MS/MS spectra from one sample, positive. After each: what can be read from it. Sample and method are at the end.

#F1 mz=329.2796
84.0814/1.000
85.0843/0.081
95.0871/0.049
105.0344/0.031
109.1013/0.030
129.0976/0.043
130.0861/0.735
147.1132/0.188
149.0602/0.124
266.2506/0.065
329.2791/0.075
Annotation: [M+H]+ of C18H36N2O3; a weak lead is Lauroyl Lysine, CCCCCCCCCCCC(=O)NCCCCC(N)C(=O)O or something close to it. Class: Carboxylic acids and derivatives. RT 5.7 min.
Possible structures for C18H36N2O3 [M+H]+ (probability): 0.63 Lauroyl Lysine, CCCCCCCCCCCC(=O)NCCCCC(N)C(=O)O; 0.10 Lys-C12:0, CCCCCCCCCCCC(=O)NC(CCCCN)C(=O)O; 0.27 none of these

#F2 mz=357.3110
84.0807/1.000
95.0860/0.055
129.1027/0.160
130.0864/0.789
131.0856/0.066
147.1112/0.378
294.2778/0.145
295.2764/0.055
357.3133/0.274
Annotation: C20H41N2O3+; most likely C20H40N2O3 as [M+H]+. No structure assigned. Class: Carboxylic acids and derivatives. RT 6.3 min.
Possible structures for C20H40N2O3 [M+H]+ (probability): 0.13 N6-myristoyl lysine, CCCCCCCCCCCCCC(=O)NCCCCC(N)C(=O)O; 0.13 Lys-C14:0, CCCCCCCCCCCCCC(=O)NC(CCCCN)C(=O)O; 0.74 none of these

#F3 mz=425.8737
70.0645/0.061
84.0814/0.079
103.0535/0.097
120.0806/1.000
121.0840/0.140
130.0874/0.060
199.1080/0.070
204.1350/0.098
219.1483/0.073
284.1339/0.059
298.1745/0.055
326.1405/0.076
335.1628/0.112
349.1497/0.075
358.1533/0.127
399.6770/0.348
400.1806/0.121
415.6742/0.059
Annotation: Fragments with one fitting formula: 120.0806 C8H10N+, 84.0814 C5H10N+, 70.0645 C4H8N+. Possible markers: 120.0806 (phenylalanine immonium). RT 4.5 min.

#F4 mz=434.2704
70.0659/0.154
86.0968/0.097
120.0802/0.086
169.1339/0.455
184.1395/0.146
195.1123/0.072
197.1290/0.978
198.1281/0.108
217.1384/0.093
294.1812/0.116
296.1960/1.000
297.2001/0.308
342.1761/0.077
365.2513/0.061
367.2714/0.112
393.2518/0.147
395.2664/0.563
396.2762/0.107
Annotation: Fragments with one fitting formula: 169.1339 C9H17N2O+, 120.0802 C8H10N+, 86.0968 C5H12N+. RT 4.9 min.

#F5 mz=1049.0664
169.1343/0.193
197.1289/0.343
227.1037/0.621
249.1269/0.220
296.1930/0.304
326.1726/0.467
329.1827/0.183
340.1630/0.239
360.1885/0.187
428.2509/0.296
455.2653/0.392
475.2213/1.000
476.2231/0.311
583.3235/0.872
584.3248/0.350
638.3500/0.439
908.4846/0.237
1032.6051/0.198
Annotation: Fragments with one fitting formula: 169.1343 C9H17N2O+. RT 5.2 min.

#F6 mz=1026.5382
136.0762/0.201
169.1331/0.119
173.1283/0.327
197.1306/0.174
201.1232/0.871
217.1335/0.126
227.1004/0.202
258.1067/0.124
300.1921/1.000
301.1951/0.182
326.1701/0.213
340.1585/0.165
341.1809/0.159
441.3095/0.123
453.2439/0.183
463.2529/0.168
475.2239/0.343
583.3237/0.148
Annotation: Fragments with one fitting formula: 173.1283 C8H17N2O2+, 136.0762 C8H10NO+. Possible markers: 136.0762 (tyrosine immonium). RT 5.3 min.

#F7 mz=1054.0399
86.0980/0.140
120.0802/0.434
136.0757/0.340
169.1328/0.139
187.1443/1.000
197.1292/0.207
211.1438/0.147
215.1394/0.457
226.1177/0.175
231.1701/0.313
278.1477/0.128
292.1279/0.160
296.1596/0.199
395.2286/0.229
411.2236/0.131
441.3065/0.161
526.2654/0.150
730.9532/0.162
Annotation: Fragments with one fitting formula: 136.0757 C8H10NO+, 120.0802 C8H10N+. Possible markers: 136.0757 (tyrosine immonium), 120.0802 (phenylalanine immonium). RT 5.6 min.

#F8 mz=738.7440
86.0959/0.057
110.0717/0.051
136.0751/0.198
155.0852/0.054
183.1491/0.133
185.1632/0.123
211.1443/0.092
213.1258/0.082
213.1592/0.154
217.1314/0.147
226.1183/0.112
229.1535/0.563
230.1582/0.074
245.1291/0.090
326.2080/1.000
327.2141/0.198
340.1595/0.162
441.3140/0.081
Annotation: Fragments with one fitting formula: 155.0852 C12H11+, 86.0959 C5H12N+. RT 4.8 min.

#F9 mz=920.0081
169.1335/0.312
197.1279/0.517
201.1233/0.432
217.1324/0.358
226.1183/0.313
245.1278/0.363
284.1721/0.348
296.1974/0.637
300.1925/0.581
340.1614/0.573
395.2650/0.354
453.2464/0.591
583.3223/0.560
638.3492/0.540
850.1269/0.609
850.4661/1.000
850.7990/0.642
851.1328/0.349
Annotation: Fragments with one fitting formula: 169.1335 C9H17N2O+. RT 5.0 min.

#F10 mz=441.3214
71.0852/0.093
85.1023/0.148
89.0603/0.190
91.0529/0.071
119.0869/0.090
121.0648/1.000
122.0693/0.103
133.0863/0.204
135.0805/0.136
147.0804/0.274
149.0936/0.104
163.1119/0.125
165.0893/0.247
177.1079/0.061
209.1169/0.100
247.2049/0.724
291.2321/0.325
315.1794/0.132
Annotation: [M+H]+ of C25H44O6; a weak lead is CCCCCCCCCc1ccc(OCCOCCOCCOCCOCCO)cc1 or something close to it. Class: Phenol ethers. RT 7.7 min.
Possible structures for C25H44O6 [M+H]+ (probability): 0.21 CCCCCCCCCc1ccc(OCCOCCOCCOCCOCCO)cc1; 0.09 CCCCCCC(C)(C)c1ccc(OCCOCCOCCOCCOCCO)cc1; 0.04 CCC(C)CCC(CC)c1ccc(OCCOCCOCCOCCOCCO)cc1; 0.66 none of these

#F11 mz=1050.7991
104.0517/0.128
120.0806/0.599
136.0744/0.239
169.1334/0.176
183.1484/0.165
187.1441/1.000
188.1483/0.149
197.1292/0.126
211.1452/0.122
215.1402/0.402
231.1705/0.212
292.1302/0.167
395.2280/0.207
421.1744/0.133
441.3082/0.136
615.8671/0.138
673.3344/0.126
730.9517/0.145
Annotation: Fragments with one fitting formula: 169.1334 C9H17N2O+, 120.0806 C8H10N+. Possible markers: 120.0806 (phenylalanine immonium). RT 5.7 min.

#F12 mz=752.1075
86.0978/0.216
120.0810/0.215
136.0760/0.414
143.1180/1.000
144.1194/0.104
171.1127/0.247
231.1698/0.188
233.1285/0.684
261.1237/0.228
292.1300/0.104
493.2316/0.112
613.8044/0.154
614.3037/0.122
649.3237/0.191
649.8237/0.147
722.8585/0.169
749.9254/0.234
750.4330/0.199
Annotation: Fragments with one fitting formula: 171.1127 C8H15N2O2+, 143.1180 C7H15N2O+, 136.0760 C8H10NO+. Possible markers: 136.0760 (tyrosine immonium). RT 5.3 min.

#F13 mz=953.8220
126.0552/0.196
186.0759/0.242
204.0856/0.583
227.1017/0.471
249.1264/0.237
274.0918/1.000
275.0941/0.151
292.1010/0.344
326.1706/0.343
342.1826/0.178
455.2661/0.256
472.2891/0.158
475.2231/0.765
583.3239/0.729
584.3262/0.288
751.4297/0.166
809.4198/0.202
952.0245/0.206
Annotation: Fragments with one fitting formula: 126.0552 C6H8NO2+. RT 4.9 min.

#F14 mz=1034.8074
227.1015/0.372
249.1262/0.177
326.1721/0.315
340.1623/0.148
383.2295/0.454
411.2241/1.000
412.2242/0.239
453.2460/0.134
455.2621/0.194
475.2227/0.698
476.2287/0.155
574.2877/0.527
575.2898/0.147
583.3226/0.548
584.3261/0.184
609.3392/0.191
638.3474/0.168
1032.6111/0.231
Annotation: Not annotated. RT 5.6 min.

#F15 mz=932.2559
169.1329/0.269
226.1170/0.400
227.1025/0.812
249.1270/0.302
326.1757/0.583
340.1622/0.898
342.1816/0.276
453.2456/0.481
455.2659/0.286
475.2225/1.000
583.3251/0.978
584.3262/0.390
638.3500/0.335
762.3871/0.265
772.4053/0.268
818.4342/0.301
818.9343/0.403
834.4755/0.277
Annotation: No annotation. RT 5.4 min.

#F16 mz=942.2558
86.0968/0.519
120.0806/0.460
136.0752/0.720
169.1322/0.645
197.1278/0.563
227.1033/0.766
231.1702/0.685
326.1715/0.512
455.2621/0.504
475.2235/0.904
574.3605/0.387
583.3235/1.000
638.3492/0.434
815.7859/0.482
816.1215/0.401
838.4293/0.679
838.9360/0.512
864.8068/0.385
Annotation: Fragments with one fitting formula: 120.0806 C8H10N+, 86.0968 C5H12N+. Possible markers: 120.0806 (phenylalanine immonium), 86.0968 (leucine or isoleucine immonium). RT 5.1 min.

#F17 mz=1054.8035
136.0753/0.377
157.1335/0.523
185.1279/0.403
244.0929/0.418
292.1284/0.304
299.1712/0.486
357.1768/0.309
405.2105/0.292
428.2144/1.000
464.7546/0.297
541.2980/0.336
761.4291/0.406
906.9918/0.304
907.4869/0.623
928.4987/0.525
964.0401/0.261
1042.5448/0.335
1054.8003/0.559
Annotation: Fragments with one fitting formula: 157.1335 C8H17N2O+. RT 5.1 min.

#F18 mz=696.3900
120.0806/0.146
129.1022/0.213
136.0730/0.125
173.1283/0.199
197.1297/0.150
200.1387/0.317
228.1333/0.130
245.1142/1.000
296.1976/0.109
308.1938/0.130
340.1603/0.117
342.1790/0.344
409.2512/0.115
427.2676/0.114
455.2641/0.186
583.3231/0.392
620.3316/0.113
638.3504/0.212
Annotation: Fragments with one fitting formula: 173.1283 C8H17N2O2+, 129.1022 C6H13N2O+, 120.0806 C8H10N+. RT 5.0 min.

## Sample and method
Source given for the study: food metagenome
MS platform: maXis
Study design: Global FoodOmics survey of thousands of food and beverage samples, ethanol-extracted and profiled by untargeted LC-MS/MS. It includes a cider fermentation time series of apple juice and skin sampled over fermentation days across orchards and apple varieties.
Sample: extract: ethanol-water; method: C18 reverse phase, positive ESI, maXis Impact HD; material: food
Study: GFOP - Food - Plate1-26;28
